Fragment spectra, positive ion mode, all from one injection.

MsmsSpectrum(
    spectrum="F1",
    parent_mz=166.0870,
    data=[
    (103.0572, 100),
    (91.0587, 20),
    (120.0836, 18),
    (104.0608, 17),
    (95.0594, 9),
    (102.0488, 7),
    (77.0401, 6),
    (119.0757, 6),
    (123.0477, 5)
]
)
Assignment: Ion formula probably C9H12NO2+. Much of the strong signal is not assigned to this ion. RT 61 s.

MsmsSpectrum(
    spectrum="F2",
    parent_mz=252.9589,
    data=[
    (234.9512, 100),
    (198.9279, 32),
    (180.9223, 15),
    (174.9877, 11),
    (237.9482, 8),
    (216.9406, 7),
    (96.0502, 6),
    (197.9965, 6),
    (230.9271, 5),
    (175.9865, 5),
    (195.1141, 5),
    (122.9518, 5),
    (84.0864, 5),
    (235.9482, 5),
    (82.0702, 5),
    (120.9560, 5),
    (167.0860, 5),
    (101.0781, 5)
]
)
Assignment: Likely inorganic or metal-containing ion. This scan alone may not settle the call. Estimated probability 0.77. RT 104 s.

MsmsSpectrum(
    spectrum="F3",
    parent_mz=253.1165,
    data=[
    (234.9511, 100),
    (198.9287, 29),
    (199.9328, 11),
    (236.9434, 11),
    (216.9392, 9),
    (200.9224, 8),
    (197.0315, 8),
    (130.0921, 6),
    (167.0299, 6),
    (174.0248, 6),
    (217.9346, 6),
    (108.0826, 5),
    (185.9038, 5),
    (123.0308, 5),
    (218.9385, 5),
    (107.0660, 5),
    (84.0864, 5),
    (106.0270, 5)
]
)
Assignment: Composition C12H17N2O4+; not identified further. This scan alone may not settle the call. Much of the strong signal is not assigned to this ion. RT 115 s.

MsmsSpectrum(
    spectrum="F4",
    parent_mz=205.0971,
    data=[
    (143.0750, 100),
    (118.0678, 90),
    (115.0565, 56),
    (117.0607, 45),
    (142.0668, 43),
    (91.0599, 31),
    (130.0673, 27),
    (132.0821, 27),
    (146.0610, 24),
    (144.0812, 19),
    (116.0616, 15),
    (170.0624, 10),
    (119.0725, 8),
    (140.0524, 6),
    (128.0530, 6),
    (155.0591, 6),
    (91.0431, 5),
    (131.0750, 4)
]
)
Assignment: Ion formula probably C11H13N2O2+. This scan alone may not settle the call. Much of the strong signal is not assigned to this ion. RT 139 s.

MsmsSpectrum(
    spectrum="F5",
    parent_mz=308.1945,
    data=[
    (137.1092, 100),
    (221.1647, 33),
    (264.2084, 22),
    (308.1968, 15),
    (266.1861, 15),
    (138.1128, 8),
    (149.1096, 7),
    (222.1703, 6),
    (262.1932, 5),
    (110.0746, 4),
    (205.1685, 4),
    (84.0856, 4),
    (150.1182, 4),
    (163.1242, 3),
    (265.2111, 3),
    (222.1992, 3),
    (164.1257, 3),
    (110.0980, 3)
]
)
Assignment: Ion formula probably C16H26N3O3+. This scan alone may not settle the call. Much of the strong signal is not assigned to this ion. RT 149 s.

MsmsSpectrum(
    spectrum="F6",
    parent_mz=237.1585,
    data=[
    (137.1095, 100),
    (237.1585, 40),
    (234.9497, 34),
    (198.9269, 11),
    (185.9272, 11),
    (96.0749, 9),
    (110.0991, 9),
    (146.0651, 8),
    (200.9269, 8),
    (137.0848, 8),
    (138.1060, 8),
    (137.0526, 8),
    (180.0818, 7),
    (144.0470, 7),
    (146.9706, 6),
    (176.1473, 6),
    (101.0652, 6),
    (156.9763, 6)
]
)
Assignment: Ion formula probably C13H21N2O2+. Much of the strong signal is not assigned to this ion. RT 153 s.

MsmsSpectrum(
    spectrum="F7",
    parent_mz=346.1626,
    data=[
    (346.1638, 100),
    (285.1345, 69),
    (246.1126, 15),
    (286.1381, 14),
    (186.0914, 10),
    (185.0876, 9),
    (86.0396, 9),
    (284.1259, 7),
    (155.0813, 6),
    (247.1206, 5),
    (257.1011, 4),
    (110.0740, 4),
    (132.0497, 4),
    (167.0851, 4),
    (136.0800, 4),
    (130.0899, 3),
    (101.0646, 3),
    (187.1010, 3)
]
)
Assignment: Ion formula probably C19H24NO5+. Estimated probability 0.62. RT 154 s.
Chance of each structure for C19H23NO5 [M+H]+: COC(=O)C12CCC(=O)c3ccc(C)c(c31)N(C(=O)OC(C)(C)C)C2 6%; CC(C)(C)OC(=O)N1CCC2(C=C(C(=O)O)c3ccccc3O2)CC1 5%; COC(=O)C12CCC(=O)c3c(C)ccc(c31)N(C(=O)OC(C)(C)C)C2 3%; none of these 86%
Annotated peaks: 346.1638: precursor; 285.1345: C17H19NO3+•; 246.1126: C14H16NO3+; 186.0914: C12H12NO+; 167.0851: C13H11+

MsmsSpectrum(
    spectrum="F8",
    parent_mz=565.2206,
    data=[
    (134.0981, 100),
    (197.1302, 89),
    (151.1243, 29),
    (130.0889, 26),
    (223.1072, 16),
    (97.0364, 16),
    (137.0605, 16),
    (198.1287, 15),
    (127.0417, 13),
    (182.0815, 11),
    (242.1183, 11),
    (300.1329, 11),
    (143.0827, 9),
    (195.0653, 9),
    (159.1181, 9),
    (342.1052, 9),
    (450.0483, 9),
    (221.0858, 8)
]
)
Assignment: Tentatively CNC(Cc1ccccc1)C(=O)N1CCCC1C(=O)NC(Cc1c[nH]c2ccccc12)C(=O)C(F)(F)C(F)(F)F or a related isomer (C28H29F5N4O3, [M+H]+). This scan alone may not settle the call. Estimated probability 0.64. RT 159 s.
Chance of each structure for C28H29F5N4O3 [M+H]+: CNC(Cc1ccccc1)C(=O)N1CCCC1C(=O)NC(Cc1c[nH]c2ccccc12)C(=O)C(F)(F)C(F)(F)F 64%; none of these 36%
Annotated peaks: 182.0815: C9H12NO3+; 143.0827: C6H11N2O2+; 134.0981: C6H13FNO+

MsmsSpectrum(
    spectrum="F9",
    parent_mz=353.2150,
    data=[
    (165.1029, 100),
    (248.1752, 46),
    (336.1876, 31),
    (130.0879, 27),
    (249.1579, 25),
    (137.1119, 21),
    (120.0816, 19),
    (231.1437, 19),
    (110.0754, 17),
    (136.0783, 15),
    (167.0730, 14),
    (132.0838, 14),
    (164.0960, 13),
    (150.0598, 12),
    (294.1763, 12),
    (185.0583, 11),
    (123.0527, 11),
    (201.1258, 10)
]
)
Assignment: By mass alone: 120.0816 C8H10N+. RT 163 s.

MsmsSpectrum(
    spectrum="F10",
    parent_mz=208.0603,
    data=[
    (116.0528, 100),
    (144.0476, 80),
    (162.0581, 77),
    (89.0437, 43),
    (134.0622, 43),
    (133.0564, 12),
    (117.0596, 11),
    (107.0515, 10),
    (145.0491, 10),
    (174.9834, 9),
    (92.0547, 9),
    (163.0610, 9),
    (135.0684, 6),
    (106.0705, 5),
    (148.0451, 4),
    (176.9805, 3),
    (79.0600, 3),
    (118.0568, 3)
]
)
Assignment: Ion formula probably C10H10NO4+. This ion alone may not settle the call. Much of the strong signal is not assigned to this ion. RT 167 s.

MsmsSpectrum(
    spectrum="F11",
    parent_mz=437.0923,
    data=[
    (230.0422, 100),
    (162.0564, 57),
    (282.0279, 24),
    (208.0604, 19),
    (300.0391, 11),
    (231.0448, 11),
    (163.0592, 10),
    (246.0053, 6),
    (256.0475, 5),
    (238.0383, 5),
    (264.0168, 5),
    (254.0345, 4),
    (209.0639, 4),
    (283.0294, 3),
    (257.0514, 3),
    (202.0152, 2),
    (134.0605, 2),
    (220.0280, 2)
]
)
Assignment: Ion formula probably C20H18N2NaO8+. Estimated probability 0.87. RT 169 s.
Annotated peaks: 230.0422: C10H9NNaO4+; 208.0604: C10H10NO4+; 162.0564: C9H8NO2+

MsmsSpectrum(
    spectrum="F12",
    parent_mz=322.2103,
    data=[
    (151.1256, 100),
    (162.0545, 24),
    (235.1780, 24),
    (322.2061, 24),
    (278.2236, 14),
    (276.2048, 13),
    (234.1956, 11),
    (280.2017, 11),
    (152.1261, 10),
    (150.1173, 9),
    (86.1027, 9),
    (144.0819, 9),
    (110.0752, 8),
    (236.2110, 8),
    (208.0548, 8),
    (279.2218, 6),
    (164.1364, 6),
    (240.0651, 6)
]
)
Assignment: Precursor loses C2H2O to 280.2017, CO2 to 278.2236. RT 170 s.

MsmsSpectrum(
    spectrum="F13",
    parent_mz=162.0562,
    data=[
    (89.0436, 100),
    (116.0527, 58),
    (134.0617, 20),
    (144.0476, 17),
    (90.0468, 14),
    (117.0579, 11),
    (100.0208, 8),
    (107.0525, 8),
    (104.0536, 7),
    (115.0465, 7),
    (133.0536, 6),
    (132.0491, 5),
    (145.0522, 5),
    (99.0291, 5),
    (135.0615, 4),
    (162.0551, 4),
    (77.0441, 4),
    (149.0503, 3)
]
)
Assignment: Ion formula probably C6H12NO2S+. The call may need more than this one scan. Much of the strong signal is not assigned to this ion. RT 171 s.

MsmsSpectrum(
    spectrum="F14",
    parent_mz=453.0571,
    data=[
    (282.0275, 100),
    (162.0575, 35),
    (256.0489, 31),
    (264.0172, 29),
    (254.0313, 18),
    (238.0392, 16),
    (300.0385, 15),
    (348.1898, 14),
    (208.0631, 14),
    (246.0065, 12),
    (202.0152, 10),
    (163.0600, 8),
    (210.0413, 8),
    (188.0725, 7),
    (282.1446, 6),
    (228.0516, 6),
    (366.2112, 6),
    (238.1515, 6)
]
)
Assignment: Candidate ion formulas, none certain: C18H17N2O10S+ (79% of fragment height). RT 173 s.

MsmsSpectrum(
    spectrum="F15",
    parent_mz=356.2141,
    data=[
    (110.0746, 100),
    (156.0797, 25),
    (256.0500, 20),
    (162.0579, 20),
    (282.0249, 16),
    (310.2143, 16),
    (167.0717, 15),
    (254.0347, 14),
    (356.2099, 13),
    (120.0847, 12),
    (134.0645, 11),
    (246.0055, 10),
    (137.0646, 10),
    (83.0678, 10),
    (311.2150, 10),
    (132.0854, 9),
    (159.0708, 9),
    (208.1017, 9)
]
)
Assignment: Ion formula probably C17H30N3O5+. This scan alone may not settle the call. Much of the strong signal is not assigned to this ion. RT 174 s.

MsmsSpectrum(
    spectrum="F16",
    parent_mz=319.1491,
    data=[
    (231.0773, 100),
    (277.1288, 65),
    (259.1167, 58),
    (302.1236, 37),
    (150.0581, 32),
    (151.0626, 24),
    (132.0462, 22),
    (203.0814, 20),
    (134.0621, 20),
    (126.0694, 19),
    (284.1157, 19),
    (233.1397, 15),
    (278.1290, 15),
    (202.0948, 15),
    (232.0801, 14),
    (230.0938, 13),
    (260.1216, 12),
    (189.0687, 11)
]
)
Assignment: Ion C14H19N6O3+, likely [M+H]+ of C14H18N6O3; structure open. This scan alone may not settle the call. Estimated probability 0.72. RT 177 s.
Annotated peaks: 302.1236: C14H16N5O3+ loss of NH3; 284.1157: C14H14N5O2+ loss of H2O + NH3; 277.1288: C13H17N4O3+ loss of CH2N2; 233.1397: C12H17N4O+ loss of C2H2N2O2; 231.0773: C12H11N2O3+ loss of C2H8N4; 230.0938: C12H12N3O2+ loss of C2H7N3O; 203.0814: C11H11N2O2+; 202.0948: C6H12N5O3+; 151.0626: C6H7N4O+

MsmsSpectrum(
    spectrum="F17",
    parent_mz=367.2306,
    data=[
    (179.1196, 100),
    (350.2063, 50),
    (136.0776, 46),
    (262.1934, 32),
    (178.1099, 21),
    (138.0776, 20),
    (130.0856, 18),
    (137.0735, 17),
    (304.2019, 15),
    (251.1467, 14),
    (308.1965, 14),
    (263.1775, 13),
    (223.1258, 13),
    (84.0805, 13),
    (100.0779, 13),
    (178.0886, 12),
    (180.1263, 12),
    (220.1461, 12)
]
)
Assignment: Ion C18H31N4O4+, likely [M+H]+ of C18H30N4O4; structure open. This scan alone may not settle the call. Estimated probability 0.73. RT 177 s.
Annotated peaks: 350.2063: C18H28N3O4+ loss of NH3; 308.1965: C16H26N3O3+ loss of C2H5NO; 304.2019: C17H26N3O2+ loss of CH5NO2; 263.1775: C15H23N2O2+; 180.1263: C10H16N2O+•; 179.1196: C10H15N2O+; 178.1099: C10H14N2O+•; 138.0776: C4H12NO4+; 130.0856: C6H12NO2+; 84.0805: C5H10N+

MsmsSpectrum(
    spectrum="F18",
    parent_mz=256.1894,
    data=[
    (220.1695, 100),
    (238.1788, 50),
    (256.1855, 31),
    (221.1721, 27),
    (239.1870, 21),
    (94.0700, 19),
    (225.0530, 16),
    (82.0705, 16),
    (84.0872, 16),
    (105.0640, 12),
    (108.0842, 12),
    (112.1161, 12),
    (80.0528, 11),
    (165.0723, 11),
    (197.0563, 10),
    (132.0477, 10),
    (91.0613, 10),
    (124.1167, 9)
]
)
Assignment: Ion C14H26NO3+, likely [M+H]+ of C14H25NO3; structure open. RT 180 s.

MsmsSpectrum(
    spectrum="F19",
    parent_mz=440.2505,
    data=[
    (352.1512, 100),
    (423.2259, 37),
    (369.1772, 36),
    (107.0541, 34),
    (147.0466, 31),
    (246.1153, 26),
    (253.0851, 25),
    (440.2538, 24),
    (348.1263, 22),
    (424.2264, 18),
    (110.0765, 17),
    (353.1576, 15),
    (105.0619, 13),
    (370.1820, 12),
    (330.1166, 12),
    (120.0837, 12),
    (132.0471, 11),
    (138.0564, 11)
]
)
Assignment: Precursor loses NH3 to 423.2259. By mass alone: 138.0564 C7H8NO2+. RT 180 s.

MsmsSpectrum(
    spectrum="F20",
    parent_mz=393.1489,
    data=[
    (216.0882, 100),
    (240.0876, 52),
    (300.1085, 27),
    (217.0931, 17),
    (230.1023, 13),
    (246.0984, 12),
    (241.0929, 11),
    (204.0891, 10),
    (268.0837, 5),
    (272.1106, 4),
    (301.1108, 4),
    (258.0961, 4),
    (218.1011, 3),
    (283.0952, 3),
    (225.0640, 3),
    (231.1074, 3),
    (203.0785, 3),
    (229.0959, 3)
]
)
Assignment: [M+H]+ of C16H20N6O6; best candidate, uncertain: COC(=O)NC(C(=O)OC)C(O)Cc1c(C)nc2n(C)c3nc[nH]c3c(=O)n12. Likely class: Carboxylic acids and derivatives. Estimated probability 0.64. RT 185 s.
Chance of each structure for C16H20N6O6 [M+H]+: COC(=O)NC(C(=O)OC)C(O)Cc1c(C)nc2n(C)c3nc[nH]c3c(=O)n12 64%; COC(=O)NC(CC(O)c1c(C)nc2n(C)c3nc[nH]c3c(=O)n12)C(=O)OC (in silico) 3%; none of these 33%
Annotated peaks: 300.1085: C14H14N5O3+ loss of C2H7NO3; 204.0891: C9H10N5O+

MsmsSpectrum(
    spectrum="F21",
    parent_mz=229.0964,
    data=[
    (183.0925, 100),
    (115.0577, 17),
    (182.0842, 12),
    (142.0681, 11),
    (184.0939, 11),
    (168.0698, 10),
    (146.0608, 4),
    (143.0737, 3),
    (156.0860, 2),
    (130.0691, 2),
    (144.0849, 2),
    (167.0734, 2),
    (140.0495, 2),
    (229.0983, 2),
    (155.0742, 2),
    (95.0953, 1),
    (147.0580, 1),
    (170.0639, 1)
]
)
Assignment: [M+H]+ of C13H12N2O2, probably CC1=NC(C(=O)O)Cc2c1[nH]c1ccccc21. Estimated probability 0.71. RT 186 s.
Chance of each structure for C13H12N2O2 [M+H]+: CC1=NC(C(=O)O)Cc2c1[nH]c1ccccc21 71%; none of these 29%
Annotated peaks: 229.0983: precursor; 183.0925: C12H11N2+ loss of CH2O2; 182.0842: C12H10N2+•; 168.0698: C11H8N2+•

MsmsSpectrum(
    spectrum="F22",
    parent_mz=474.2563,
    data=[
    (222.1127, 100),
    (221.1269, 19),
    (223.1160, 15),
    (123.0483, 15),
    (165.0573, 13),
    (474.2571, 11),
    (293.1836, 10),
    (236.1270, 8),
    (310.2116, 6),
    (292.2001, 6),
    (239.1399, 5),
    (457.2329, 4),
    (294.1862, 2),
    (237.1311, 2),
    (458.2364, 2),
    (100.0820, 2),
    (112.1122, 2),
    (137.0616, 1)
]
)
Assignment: Tentatively NCCCN(CCCCNC(=O)CCc1ccc(O)c(O)c1)C(=O)CCc1ccc(O)c(O)c1 or a related isomer (C25H35N3O6, [M+H]+). Estimated probability 0.51. RT 187 s.
Chance of each structure for C25H35N3O6 [M+H]+: Di-dihydrocaffeoyl spermidine, O=C(CCc1ccc(O)c(O)c1)NCCCCNCCCNC(=O)CCc1ccc(O)c(O)c1 25%; NCCCCN(CCCNC(=O)CCc1ccc(O)c(O)c1)C(=O)CCc1ccc(O)c(O)c1 20%; NCCCN(CCCCNC(=O)CCc1ccc(O)c(O)c1)C(=O)CCc1ccc(O)c(O)c1 17%; none of these 38%
Annotated peaks: 474.2571: precursor; 457.2329: C25H33N2O6+ loss of NH3; 310.2116: C16H28N3O3+; 239.1399: C12H19N2O3+; 236.1270: C13H18NO3+; 222.1127: C12H16NO3+; 165.0573: C12H7N+•

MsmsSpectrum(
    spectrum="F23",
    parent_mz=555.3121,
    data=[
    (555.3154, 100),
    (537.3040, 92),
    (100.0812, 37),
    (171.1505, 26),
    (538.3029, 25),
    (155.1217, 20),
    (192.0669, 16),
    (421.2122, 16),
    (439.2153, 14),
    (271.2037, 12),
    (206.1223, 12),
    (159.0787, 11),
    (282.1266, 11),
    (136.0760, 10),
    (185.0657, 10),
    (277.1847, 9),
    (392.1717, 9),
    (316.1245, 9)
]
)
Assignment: Precursor loses H2O to 537.3040. By mass alone: 171.1505 C9H19N2O+. RT 188 s.

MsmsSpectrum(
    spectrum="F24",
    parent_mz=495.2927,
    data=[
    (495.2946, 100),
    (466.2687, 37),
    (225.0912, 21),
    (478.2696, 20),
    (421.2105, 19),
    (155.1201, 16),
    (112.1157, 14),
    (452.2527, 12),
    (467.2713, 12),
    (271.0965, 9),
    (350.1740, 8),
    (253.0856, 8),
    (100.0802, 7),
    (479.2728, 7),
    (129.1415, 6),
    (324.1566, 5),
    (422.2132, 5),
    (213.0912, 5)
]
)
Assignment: Ion C28H39N4O4+, likely [M+H]+ of C28H38N4O4; structure open. Likely class: Macrolactams. Estimated probability 0.77. RT 189 s.
Chance of each structure for C28H38N4O4 [M+H]+: O=C1CC2NCCCNCCCCN(CCCN1)C(=O)CCc1ccc(O)c(c1)Oc1ccc2cc1 (in silico) 17%; none of these 83%
Annotated peaks: 495.2946: precursor; 478.2696: C28H36N3O4+ loss of NH3; 466.2687: C27H36N3O4+ loss of CH3N; 452.2527: C26H34N3O4+ loss of C2H5N; 421.2105: C25H29N2O4+ loss of C3H10N2; 350.1740: C22H24NO3+; 324.1566: C18H20N4O2+•; 253.0856: C16H13O3+; 225.0912: C15H13O2+; 213.0912: C14H13O2+

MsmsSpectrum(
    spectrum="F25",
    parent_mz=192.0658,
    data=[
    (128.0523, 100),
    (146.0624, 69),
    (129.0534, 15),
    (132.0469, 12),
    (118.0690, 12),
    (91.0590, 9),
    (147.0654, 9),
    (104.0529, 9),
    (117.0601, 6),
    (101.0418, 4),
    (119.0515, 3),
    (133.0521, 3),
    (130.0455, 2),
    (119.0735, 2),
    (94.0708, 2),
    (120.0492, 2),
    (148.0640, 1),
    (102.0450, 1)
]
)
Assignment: [M+H]+ of C7H13NO3S; best candidate, uncertain: N-acetyl-dl-methionine, CSCCC(NC(C)=O)C(=O)O. Likely class: Carboxylic acids and derivatives. Estimated probability 0.51. RT 190 s.
Chance of each structure for C7H13NO3S [M+H]+: N-acetyl-dl-methionine, CSCCC(NC(C)=O)C(=O)O 51%; CC(=O)CNC(CCS)C(=O)O 5%; none of these 44%
Annotated peaks: 146.0624: C6H12NOS+ loss of CH2O2; 132.0469: C5H10NOS+ loss of C2H4O2; 128.0523: C6H10NS+ loss of CH2O2 + H2O; 118.0690: C5H12NS+ loss of C2H2O3; 104.0529: C4H10NS+ loss of C3H4O3

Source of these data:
Source: Mus musculus
Mass spectrometer: maXis 4G
Sample metadata: material: feces; time: time point 3; extract: methanol-water (7:3); treatment: taurocholic acid gavage
Title: Bile acids gavage experiment
Repository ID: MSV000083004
